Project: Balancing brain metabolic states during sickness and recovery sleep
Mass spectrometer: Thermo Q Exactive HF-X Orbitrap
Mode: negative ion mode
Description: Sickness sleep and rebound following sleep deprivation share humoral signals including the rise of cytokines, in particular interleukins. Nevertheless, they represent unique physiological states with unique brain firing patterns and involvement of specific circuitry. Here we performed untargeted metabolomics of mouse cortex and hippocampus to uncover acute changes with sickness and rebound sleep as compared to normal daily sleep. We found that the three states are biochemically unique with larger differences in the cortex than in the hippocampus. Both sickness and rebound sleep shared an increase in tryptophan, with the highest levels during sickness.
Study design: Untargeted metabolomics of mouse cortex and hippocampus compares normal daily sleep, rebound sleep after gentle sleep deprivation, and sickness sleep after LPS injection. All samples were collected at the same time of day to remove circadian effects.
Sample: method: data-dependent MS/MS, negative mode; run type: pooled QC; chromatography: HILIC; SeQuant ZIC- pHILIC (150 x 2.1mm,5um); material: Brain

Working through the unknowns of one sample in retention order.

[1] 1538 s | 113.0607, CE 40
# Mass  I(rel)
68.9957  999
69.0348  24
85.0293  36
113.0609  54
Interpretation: C6H9O2-; most likely C6H10O2 as [M-H]-. No structure assigned. Much of the strong signal is not assigned to this ion. The spectrum may be mixed.

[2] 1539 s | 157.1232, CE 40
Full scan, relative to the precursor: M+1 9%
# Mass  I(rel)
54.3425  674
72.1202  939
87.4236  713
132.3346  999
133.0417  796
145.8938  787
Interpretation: The ion is C9H17O2-. A better scan would help confirm this. Much of the strong signal is not assigned to this ion.

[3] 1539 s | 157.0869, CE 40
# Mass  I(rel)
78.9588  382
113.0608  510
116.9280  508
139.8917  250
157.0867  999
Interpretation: C8H13O3-; most likely C8H14O3 as [M-H]-. No structure assigned. The spectrum may be mixed.

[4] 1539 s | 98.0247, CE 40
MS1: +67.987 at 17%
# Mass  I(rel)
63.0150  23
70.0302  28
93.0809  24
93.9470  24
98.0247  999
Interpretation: C4H4NO2-; most likely C4H5NO2 as [M-H]-. No structure assigned.

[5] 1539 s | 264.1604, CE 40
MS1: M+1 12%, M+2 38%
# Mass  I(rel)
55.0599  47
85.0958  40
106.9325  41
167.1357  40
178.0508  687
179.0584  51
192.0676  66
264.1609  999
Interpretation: Candidate ion formulas, none certain: C15H22NO3- (49% of fragment height). Top candidate: [M-H]- of C15H23NO3.

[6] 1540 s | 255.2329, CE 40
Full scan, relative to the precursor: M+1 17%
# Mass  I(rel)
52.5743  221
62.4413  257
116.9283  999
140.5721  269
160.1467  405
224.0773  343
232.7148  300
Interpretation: Best ion formula, uncertain: C16H31O2-. Much of the strong signal is not assigned to this ion.

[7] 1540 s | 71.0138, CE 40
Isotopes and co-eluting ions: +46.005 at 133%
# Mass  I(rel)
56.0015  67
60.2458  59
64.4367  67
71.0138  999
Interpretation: Best ion formula, uncertain: C3H3O2-. This ion alone may not settle the call.

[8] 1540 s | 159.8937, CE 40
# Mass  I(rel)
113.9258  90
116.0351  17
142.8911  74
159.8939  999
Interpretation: Likely inorganic or metal-containing ion. (p = 0.80)
